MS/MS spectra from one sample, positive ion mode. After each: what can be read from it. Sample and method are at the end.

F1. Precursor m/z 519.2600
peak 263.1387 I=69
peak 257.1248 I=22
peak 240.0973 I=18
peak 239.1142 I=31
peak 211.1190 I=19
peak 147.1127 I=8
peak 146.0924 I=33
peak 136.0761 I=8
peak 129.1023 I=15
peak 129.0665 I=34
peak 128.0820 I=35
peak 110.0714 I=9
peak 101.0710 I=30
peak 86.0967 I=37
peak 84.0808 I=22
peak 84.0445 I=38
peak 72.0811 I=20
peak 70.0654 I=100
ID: Small ions: 147.1127 C6H15N2O2+, 146.0924 C5H12N3O2+, 136.0761 C8H10NO+, 128.0820 C5H10N3O+, 110.0714 C5H8N3+, 101.0710 C4H9N2O+, 86.0967 C5H12N+, 84.0808 C5H10N+, 84.0445 C4H6NO+, 72.0811 C4H10N+, 70.0654 C4H8N+. Possible markers: 86.0967 (leucine or isoleucine immonium), 84.0808 (lysine or pipecolate immonium), 84.0445 (glutamate or glutamine fragment). Tentative formulas, best first: C29H35N4O5+ 0.21. Elutes at 2.1 min.

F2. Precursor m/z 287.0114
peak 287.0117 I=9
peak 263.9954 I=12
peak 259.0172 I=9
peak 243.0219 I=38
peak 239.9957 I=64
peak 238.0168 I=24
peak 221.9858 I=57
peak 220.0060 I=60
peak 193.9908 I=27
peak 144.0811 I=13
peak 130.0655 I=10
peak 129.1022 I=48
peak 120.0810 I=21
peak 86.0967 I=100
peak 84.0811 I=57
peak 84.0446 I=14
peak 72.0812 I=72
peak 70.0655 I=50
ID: Reads as iron adduct ion (FeC12H11N2O3+). Elutes at 2.2 min.

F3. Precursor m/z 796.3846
peak 528.2756 I=6
peak 388.0837 I=6
peak 337.8251 I=6
peak 296.6976 I=6
peak 283.1397 I=8
peak 273.1184 I=7
peak 256.1663 I=8 <C12H22N3O3+>
peak 256.0937 I=8
peak 230.1134 I=9 <C9H16N3O4+>
peak 228.1351 I=23 <C10H18N3O3+>
peak 212.1036 I=7 <C9H14N3O3+>
peak 202.0825 I=34 <C7H12N3O4+>
peak 185.0920 I=7 <C8H13N2O3+>
peak 159.0763 I=6 <C6H11N2O3+>
peak 143.0815 I=13 <C6H11N2O2+>
peak 115.0875 I=6 <C5H11N2O+>
peak 86.0967 I=100 <C5H12N+>
peak 70.0657 I=6 <C4H8N+>
ID: Tentative composition C34H54N9O13+. Another ion of the same compound would help confirm this. Elutes at 2.3 min.

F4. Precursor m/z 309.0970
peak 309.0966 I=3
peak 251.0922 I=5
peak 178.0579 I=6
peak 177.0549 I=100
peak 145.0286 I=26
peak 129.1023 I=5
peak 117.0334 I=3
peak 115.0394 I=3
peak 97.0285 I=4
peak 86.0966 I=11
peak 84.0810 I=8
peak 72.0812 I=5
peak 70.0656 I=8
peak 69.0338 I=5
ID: Losses from the precursor: C5H8O4 to 177.0549. Small ions: 86.0966 C5H12N+, 84.0810 C5H10N+, 70.0656 C4H8N+, 69.0338 C4H5O+. Elutes at 2.3 min.

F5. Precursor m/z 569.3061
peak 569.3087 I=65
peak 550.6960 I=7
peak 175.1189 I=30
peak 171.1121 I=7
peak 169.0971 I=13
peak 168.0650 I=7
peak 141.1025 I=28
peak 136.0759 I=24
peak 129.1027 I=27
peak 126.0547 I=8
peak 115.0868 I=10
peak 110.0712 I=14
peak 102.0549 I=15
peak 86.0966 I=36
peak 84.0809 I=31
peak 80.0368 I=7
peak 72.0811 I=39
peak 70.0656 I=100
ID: Small ions: 141.1025 C7H13N2O+, 136.0759 C8H10NO+, 129.1027 C6H13N2O+, 115.0868 C5H11N2O+, 110.0712 C5H8N3+, 102.0549 C4H8NO2+, 86.0966 C5H12N+, 84.0809 C5H10N+, 72.0811 C4H10N+, 70.0656 C4H8N+. Possible markers: 136.0759 (tyrosine immonium), 86.0966 (leucine or isoleucine immonium), 84.0809 (lysine or pipecolate immonium). Elutes at 2.2 min.

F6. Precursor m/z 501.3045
peak 260.1603 I=15 <C11H22N3O4+>
peak 243.1340 I=15 <C11H19N2O4+>
peak 242.1497 I=39 <C11H20N3O3+>
peak 197.1285 I=5 <C10H17N2O2+>
peak 136.0760 I=11 <C8H10NO+>
peak 132.1022 I=5 <C6H14NO2+>
peak 131.1185 I=17 <C6H15N2O+>
peak 129.1022 I=22 <C6H13N2O+>
peak 120.0810 I=29 <C8H10N+>
peak 116.0705 I=5 <C5H10NO2+>
peak 110.0715 I=5 <C5H8N3+>
peak 101.0711 I=12 <C4H9N2O+>
peak 86.0966 I=100 <C5H12N+>
peak 84.0810 I=18 <C5H10N+>
peak 84.0445 I=17 <C4H6NO+>
peak 74.0602 I=5 <C3H8NO+>
peak 72.0811 I=33 <C4H10N+>
peak 70.0655 I=40 <C4H8N+>
ID: Composition C22H41N6O7+; not identified further. This scan alone may not settle the call. Elutes at 2.3 min.

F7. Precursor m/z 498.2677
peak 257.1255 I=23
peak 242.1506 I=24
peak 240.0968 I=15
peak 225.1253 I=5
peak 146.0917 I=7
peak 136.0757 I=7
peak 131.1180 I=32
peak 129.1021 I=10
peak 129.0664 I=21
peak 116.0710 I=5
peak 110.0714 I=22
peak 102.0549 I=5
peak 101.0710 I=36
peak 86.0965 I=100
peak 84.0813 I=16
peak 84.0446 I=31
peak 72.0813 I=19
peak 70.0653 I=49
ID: Small ions: 131.1180 C6H15N2O+, 129.0664 C5H9N2O2+, 116.0710 C5H10NO2+, 110.0714 C5H8N3+, 101.0710 C4H9N2O+, 86.0965 C5H12N+, 84.0813 C5H10N+, 84.0446 C4H6NO+, 72.0813 C4H10N+, 70.0653 C4H8N+. Possible markers: 110.0714 (histidine immonium), 86.0965 (leucine or isoleucine immonium), 84.0813 (lysine or pipecolate immonium). Elutes at 2.2 min.

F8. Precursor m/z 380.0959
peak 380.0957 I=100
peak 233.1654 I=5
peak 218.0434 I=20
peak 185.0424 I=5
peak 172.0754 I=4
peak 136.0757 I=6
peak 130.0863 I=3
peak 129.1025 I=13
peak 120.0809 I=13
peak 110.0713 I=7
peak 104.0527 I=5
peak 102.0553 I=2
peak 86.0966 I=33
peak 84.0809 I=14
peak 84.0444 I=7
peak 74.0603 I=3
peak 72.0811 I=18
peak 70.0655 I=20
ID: Losses from the precursor: C6H10O5 to 218.0434. Small ions: 129.1025 C6H13N2O+, 120.0809 C8H10N+, 110.0713 C5H8N3+, 102.0553 C4H8NO2+, 86.0966 C5H12N+, 84.0809 C5H10N+, 84.0444 C4H6NO+, 74.0603 C3H8NO+, 72.0811 C4H10N+, 70.0655 C4H8N+. Possible markers: 120.0809 (phenylalanine immonium), 110.0713 (histidine immonium), 86.0966 (leucine or isoleucine immonium). Tentative formulas, best first: C11H19N5O8P+ 0.11. Elutes at 2.2 min.

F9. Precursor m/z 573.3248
peak 314.1710 I=30 <C14H24N3O5+>
peak 260.1608 I=27 <C11H22N3O4+>
peak 215.1035 I=50
peak 187.1083 I=43 <C8H15N2O3+>
peak 177.0548 I=20 <C10H9O3+>
peak 147.0766 I=35 <C5H11N2O3+>
peak 136.0763 I=9 <C8H10NO+>
peak 130.0503 I=20 <C5H8NO3+>
peak 129.1024 I=22 <C6H13N2O+>
peak 110.0716 I=21 <C5H8N3+>
peak 102.0552 I=9 <C4H8NO2+>
peak 101.0709 I=18 <C4H9N2O+>
peak 86.0966 I=100 <C5H12N+>
peak 84.0811 I=19 <C5H10N+>
peak 84.0446 I=32 <C4H6NO+>
peak 74.0603 I=9 <C3H8NO+>
peak 72.0812 I=63 <C4H10N+>
peak 70.0655 I=66 <C4H8N+>
ID: Likely formula C25H44N6O9 ([M+H]+, ion C25H45N6O9+). This scan alone may not settle the call. Elutes at 2.3 min.

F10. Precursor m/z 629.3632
peak 371.1956 I=8
peak 370.2093 I=39
peak 353.1831 I=12 <C16H25N4O5+>
peak 257.1248 I=18
peak 243.1337 I=12 <C11H19N2O4+>
peak 242.1502 I=40 <C11H20N3O3+>
peak 240.0983 I=40 <C10H14N3O4+>
peak 239.1139 I=24
peak 225.1233 I=10 <C11H17N2O3+>
peak 146.0922 I=14 <C5H12N3O2+>
peak 132.1018 I=9 <C6H14NO2+>
peak 131.1180 I=28 <C6H15N2O+>
peak 129.0657 I=25 <C5H9N2O2+>
peak 128.0818 I=11 <C5H10N3O+>
peak 101.0710 I=34 <C4H9N2O+>
peak 86.0966 I=100 <C5H12N+>
peak 84.0445 I=29 <C4H6NO+>
peak 70.0655 I=9 <C4H8N+>
ID: Likely formula C27H48N8O9 ([M+H]+, ion C27H49N8O9+). Elutes at 2.1 min.

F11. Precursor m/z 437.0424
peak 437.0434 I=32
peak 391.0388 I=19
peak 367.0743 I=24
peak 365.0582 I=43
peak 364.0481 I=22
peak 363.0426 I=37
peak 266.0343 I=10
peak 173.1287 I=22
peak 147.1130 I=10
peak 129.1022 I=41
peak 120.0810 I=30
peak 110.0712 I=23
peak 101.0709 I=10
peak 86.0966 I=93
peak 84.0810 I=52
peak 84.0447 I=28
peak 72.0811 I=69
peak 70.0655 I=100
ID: Losses from the precursor: CH2O2 to 391.0388, C2H2O3 to 363.0426. Small ions: 147.1130 C6H15N2O2+, 120.0810 C8H10N+, 110.0712 C5H8N3+, 101.0709 C4H9N2O+, 86.0966 C5H12N+, 84.0810 C5H10N+, 84.0447 C4H6NO+, 72.0811 C4H10N+, 70.0655 C4H8N+. Possible markers: 120.0810 (phenylalanine immonium), 110.0712 (histidine immonium), 86.0966 (leucine or isoleucine immonium). Elutes at 2.2 min.

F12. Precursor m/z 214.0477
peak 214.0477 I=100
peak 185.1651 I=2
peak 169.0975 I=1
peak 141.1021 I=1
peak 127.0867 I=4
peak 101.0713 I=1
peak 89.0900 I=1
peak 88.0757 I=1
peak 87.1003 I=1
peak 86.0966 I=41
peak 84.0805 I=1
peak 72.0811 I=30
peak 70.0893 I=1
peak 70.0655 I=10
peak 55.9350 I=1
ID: Tentative composition C10H9NNaO3+. Another ion of the same compound would help confirm this. Elutes at 2.2 min.

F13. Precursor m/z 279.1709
peak 279.1702 I=2 <C15H23N2O3+ (precursor)>
peak 136.0761 I=6 <C8H10NO+>
peak 132.1024 I=5 <C6H14NO2+>
peak 129.1022 I=7 <C6H13N2O+>
peak 120.0809 I=100 <C8H10N+>
peak 110.0714 I=6
peak 86.0966 I=24 <C5H12N+>
peak 84.0811 I=11 <C5H10N+>
peak 84.0446 I=2
peak 72.0811 I=7 <C4H10N+>
peak 70.0656 I=17 <C4H8N+>
ID: [M+H]+ of C15H22N2O3; a weak lead is H-Leu-Phe-OH, CC(C)CC(N)C(=O)NC(Cc1ccccc1)C(=O)O or something close to it. Elutes at 2.4 min.
Structure candidates for C15H22N2O3 [M+H]+, most likely first: 0.31 H-Leu-Phe-OH, CC(C)CC(N)C(=O)NC(Cc1ccccc1)C(=O)O | 0.11 Phenylalanylisoleucine, CCC(C)C(NC(=O)C(N)Cc1ccccc1)C(=O)O | 0.08 H-Ile-Phe, CCC(C)C(N)C(=O)NC(Cc1ccccc1)C(=O)O | 0.03 H-Phe-Leu-OH, CC(C)CC(NC(=O)C(N)Cc1ccccc1)C(=O)O | 0.47 other

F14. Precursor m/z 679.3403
peak 679.3397 I=100 <C28H48N8NaO10+ (precursor)>
peak 566.2574 I=42
peak 520.2458 I=12
peak 465.2075 I=29
peak 419.2016 I=8
peak 411.0251 I=8 <C9H8N8NaO10+>
peak 279.1068 I=12
peak 215.8668 I=8
peak 129.1022 I=9 <C6H13N2O+>
peak 110.0716 I=38 <C5H8N3+>
peak 86.0970 I=9 <C5H12N+>
peak 84.0445 I=9 <C4H6NO+>
peak 70.0656 I=39 <C4H8N+>
peak 52.9105 I=6
ID: Likely formula C28H48N8O10 ([M+Na]+, ion C28H48N8NaO10+). Another ion of the same compound would help confirm this. Elutes at 2.3 min.

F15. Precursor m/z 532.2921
peak 532.2920 I=49 <C22H42N7O6S+ (precursor)>
peak 287.1425 I=8
peak 229.1300 I=9 <C9H17N4O3+>
peak 185.1284 I=5 <C9H17N2O2+>
peak 175.1193 I=22 <C6H15N4O2+>
peak 173.1289 I=5 <C8H17N2O2+>
peak 158.0924 I=9 <C6H12N3O2+>
peak 146.0634 I=4 <C6H12NOS+>
peak 129.1021 I=7 <C6H13N2O+>
peak 116.0707 I=7 <C5H10NO2+>
peak 115.0868 I=5 <C5H11N2O+>
peak 114.0664 I=5 <C4H8N3O+>
peak 110.0713 I=5 <C5H8N3+>
peak 86.0966 I=100 <C5H12N+>
peak 84.0810 I=7 <C5H10N+>
peak 84.0447 I=5 <C4H6NO+>
peak 72.0811 I=13 <C4H10N+>
peak 70.0655 I=26 <C4H8N+>
ID: Tentative composition C22H42N7O6S+. This scan alone may not settle the call. Elutes at 2.3 min.

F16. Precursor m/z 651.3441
peak 651.3469 I=100 <C29H47N8O9+ (precursor)>
peak 562.1043 I=8
peak 538.2612 I=48 <C23H36N7O8+>
peak 410.9884 I=8
peak 410.2019 I=37
peak 392.1901 I=11
peak 364.1970 I=28
peak 322.9605 I=8
peak 264.1319 I=12
peak 213.1244 I=11 <C10H17N2O3+>
peak 195.0766 I=10 <C9H11N2O3+>
peak 189.0092 I=8
peak 179.0424 I=8
peak 110.0709 I=8 <C5H8N3+>
peak 86.0963 I=10 <C5H12N+>
peak 84.0444 I=11 <C4H6NO+>
peak 72.0809 I=9 <C4H10N+>
peak 70.0655 I=38 <C4H8N+>
ID: Tentative composition C29H47N8O9+. Another ion of the same compound would help confirm this. Elutes at 2.2 min.

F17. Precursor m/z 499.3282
peak 499.3290 I=100 <C28H43N4O4+ (precursor)>
peak 277.1925 I=21 <C16H25N2O2+>
peak 206.1183 I=67 <C12H16NO2+>
peak 200.1394 I=7 <C9H18N3O2+>
peak 136.0758 I=49 <C8H10NO+>
peak 129.1389 I=54 <C7H17N2+>
peak 129.1023 I=24 <C6H13N2O+>
peak 120.0808 I=9 <C8H10N+>
peak 116.0707 I=18 <C5H10NO2+>
peak 112.1122 I=74 <C7H14N+>
peak 110.0712 I=20 <C5H8N3+>
peak 107.0492 I=9 <C7H7O+>
peak 86.0966 I=70 <C5H12N+>
peak 84.0810 I=49 <C5H10N+>
peak 84.0447 I=24 <C4H6NO+>
peak 72.0811 I=44 <C4H10N+>
peak 70.0656 I=86 <C4H8N+>
peak 56.0501 I=8 <C3H6N+>
ID: Tentative composition C28H43N4O4+. Elutes at 2.4 min.
Structure candidates for C28H42N4O4 [M+H]+, most likely first: 0.11 O=C(CCc1ccccc1O)NCCCNCCCCNCCCNC(=O)CCc1ccccc1O | 0.05 NCCCN(CCCCN(CCCN)C(=O)CCc1ccc(O)cc1)C(=O)CCc1ccc(O)cc1 (in silico) | 0.03 NCCCNCCCCN(CCCNC(=O)CCc1ccc(O)cc1)C(=O)CCc1ccc(O)cc1 (in silico) | 0.81 other

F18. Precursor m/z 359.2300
peak 243.1338 I=10 <C11H19N2O4+>
peak 242.1500 I=16 <C11H20N3O3+>
peak 228.1342 I=18 <C10H18N3O3+>
peak 211.1074 I=10 <C10H15N2O3+>
peak 194.0808 I=7 <C10H12NO3+>
peak 185.1649 I=4
peak 147.1129 I=11 <C6H15N2O2+>
peak 143.1182 I=4 <C7H15N2O+>
peak 130.0865 I=4
peak 129.1023 I=27 <C6H13N2O+>
peak 120.0813 I=8 <C8H10N+>
peak 117.1022 I=23 <C5H13N2O+>
peak 110.0713 I=9 <C5H8N3+>
peak 86.0966 I=79 <C5H12N+>
peak 84.0810 I=30 <C5H10N+>
peak 84.0446 I=10 <C4H6NO+>
peak 72.0811 I=100 <C4H10N+>
peak 70.0655 I=23 <C4H8N+>
ID: [M+H]+ of C16H30N4O5; a weak lead is Val-Gln-Ile, CCC(C)C(NC(=O)C(CCC(N)=O)NC(=O)C(N)C(C)C)C(=O)O or something close to it. Elutes at 2.2 min.
Structure candidates for C16H30N4O5 [M+H]+, most likely first: 0.15 Val-Gln-Ile, CCC(C)C(NC(=O)C(CCC(N)=O)NC(=O)C(N)C(C)C)C(=O)O | 0.13 Val-Gln-Leu, CC(C)CC(NC(=O)C(CCC(N)=O)NC(=O)C(N)C(C)C)C(=O)O | 0.72 other

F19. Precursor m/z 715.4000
peak 646.3246 I=8
peak 375.1884 I=26
peak 288.1556 I=55 <C12H22N3O5+>
peak 270.1465 I=9
peak 242.1497 I=24 <C11H20N3O3+>
peak 226.1204 I=8
peak 185.1275 I=12
peak 185.0925 I=34 <C8H13N2O3+>
peak 173.0928 I=8 <C7H13N2O3+>
peak 169.0973 I=62 <C8H13N2O2+>
peak 157.1345 I=8 <C8H17N2O+>
peak 157.0965 I=21 <C7H13N2O2+>
peak 141.1021 I=14 <C7H13N2O+>
peak 129.1022 I=26 <C6H13N2O+>
peak 86.0967 I=39 <C5H12N+>
peak 84.0447 I=8 <C4H6NO+>
peak 72.0812 I=33 <C4H10N+>
peak 70.0655 I=100 <C4H8N+>
ID: Tentative composition C31H55N8O11+. Elutes at 2.3 min.
Structure candidates for C31H54N8O11 [M+H]+, most likely first: 0.12 CC(C)CC(N)C(=O)NC(C)C(=O)NCC(=O)NC(C(=O)NC(CO)C(=O)N1CCCC1C(=O)NC(C)C(=O)NC(C(=O)O)C(C)O)C(C)C (in silico) | 0.88 other

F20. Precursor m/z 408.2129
peak 295.1297 I=3
peak 261.1600 I=8 <C15H21N2O2+>
peak 233.1647 I=33 <C14H21N2O+>
peak 148.0609 I=5 <C5H10NO4+>
peak 147.1131 I=4
peak 147.0770 I=5 <C5H11N2O3+>
peak 136.0759 I=5 <C8H10NO+>
peak 130.0862 I=3
peak 130.0499 I=5 <C5H8NO3+>
peak 129.1023 I=18 <C6H13N2O+>
peak 120.0811 I=67 <C8H10N+>
peak 110.0715 I=9 <C5H8N3+>
peak 87.0998 I=3
peak 86.0966 I=100 <C5H12N+>
peak 84.0808 I=20 <C5H10N+>
peak 84.0445 I=15 <C4H6NO+>
peak 72.0811 I=23 <C4H10N+>
peak 70.0655 I=23 <C4H8N+>
ID: Likely formula C20H29N3O6 ([M+H]+, ion C20H30N3O6+). Elutes at 2.1 min.
Structure candidates for C20H29N3O6 [M+H]+, most likely first: 0.28 Leu-Phe-Glu, CC(C)CC(N)C(=O)NC(Cc1ccccc1)C(=O)NC(CCC(=O)O)C(=O)O | 0.17 Ile-Phe-Glu, CCC(C)C(N)C(=O)NC(Cc1ccccc1)C(=O)NC(CCC(=O)O)C(=O)O | 0.55 other

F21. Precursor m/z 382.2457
peak 382.2468 I=8 <C18H32N5O4+ (precursor)>
peak 269.1608 I=10 <C12H21N4O3+>
peak 251.1508 I=5 <C12H19N4O2+>
peak 199.1814 I=8 <C11H23N2O+>
peak 156.0771 I=100 <C6H10N3O2+>
peak 147.1131 I=4 <C6H15N2O2+>
peak 136.0761 I=5 <C8H10NO+>
peak 129.1025 I=10 <C6H13N2O+>
peak 120.0807 I=8 <C8H10N+>
peak 110.0714 I=42 <C5H8N3+>
peak 86.0966 I=51 <C5H12N+>
peak 84.0810 I=11 <C5H10N+>
peak 84.0447 I=4
peak 72.0812 I=12 <C4H10N+>
peak 70.0655 I=16 <C4H8N+>
ID: [M+H]+ of C18H31N5O4; a weak lead is CCC(C)C(NC(=O)C(N)CC(C)C)C(=O)NC(Cc1cnc[nH]1)C(=O)O or something close to it. Class: Polypeptides. Elutes at 2.3 min.

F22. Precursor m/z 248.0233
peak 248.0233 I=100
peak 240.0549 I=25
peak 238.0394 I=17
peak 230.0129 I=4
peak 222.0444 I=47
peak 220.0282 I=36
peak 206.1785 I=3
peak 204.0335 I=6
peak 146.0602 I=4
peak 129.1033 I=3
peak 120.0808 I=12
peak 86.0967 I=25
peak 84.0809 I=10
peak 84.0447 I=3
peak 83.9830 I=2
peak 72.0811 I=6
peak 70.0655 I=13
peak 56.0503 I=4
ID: Reads as calcium adduct ion (CaC10H10NO4+). Elutes at 2.2 min.

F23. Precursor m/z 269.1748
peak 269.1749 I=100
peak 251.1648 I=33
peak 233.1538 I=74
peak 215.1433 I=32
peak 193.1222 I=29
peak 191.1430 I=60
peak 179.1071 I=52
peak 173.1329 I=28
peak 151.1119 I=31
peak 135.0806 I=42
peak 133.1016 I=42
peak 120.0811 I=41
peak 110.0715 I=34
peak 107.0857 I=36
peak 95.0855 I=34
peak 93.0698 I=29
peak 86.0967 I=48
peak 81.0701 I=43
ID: Losses from the precursor: H2O to 251.1648, 2 H2O to 233.1538, 3 H2O to 215.1433. Small ions: 135.0806 C9H11O+, 133.1016 C10H13+, 120.0811 C8H10N+, 107.0857 C8H11+, 95.0855 C7H11+, 93.0698 C7H9+, 86.0967 C5H12N+, 81.0701 C6H9+. Possible markers: 120.0811 (phenylalanine immonium), 86.0967 (leucine or isoleucine immonium). Elutes at 2.2 min.

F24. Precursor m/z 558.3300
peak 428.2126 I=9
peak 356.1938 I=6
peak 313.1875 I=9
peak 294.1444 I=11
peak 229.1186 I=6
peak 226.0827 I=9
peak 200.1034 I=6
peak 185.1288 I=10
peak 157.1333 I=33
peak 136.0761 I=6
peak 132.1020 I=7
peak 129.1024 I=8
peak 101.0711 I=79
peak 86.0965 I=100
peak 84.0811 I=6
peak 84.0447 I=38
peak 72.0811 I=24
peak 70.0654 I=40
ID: Small ions: 136.0761 C8H10NO+, 129.1024 C6H13N2O+, 101.0711 C4H9N2O+, 86.0965 C5H12N+, 84.0811 C5H10N+, 84.0447 C4H6NO+, 72.0811 C4H10N+, 70.0654 C4H8N+. Possible markers: 86.0965 (leucine or isoleucine immonium), 84.0447 (glutamate or glutamine fragment), 70.0654 (proline immonium). Elutes at 2.1 min.

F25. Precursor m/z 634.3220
peak 436.2216 I=12
peak 421.2079 I=48 <C20H29N4O6+>
peak 340.0723 I=7
peak 266.1509 I=7 <C13H20N3O3+>
peak 253.1181 I=9 <C12H17N2O4+>
peak 240.7870 I=7
peak 240.1344 I=57 <C11H18N3O3+>
peak 214.1183 I=45 <C9H16N3O3+>
peak 212.1030 I=9 <C9H14N3O3+>
peak 182.0819 I=16 <C9H12NO3+>
peak 169.0974 I=98 <C8H13N2O2+>
peak 141.1019 I=46 <C7H13N2O+>
peak 136.0753 I=9 <C8H10NO+>
peak 110.0710 I=8 <C5H8N3+>
peak 89.0622 I=8
peak 86.0966 I=24 <C5H12N+>
peak 72.0811 I=52 <C4H10N+>
peak 70.0655 I=100 <C4H8N+>
ID: Likely formula C29H43N7O9 ([M+H]+, ion C29H44N7O9+). Elutes at 2.1 min.
Structure candidates for C29H43N7O9 [M+H]+, most likely first: 0.17 CC(NC(=O)C(C)NC(=O)C1CCCN1C(=O)C(CC(N)=O)NC(=O)C(N)C(C)C)C(=O)NC(Cc1ccc(O)cc1)C(=O)O (in silico) | 0.83 other

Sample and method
Species: Mus musculus
Instrument: Q Exactive
Study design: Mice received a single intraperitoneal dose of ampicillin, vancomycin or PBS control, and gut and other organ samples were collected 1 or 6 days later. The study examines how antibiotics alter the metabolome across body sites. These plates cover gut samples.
Extract: methanol-water (1:1)
Material: stomach
Method: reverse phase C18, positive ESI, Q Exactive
Project: ABX 3D Mouse Plates 1-16
Accession: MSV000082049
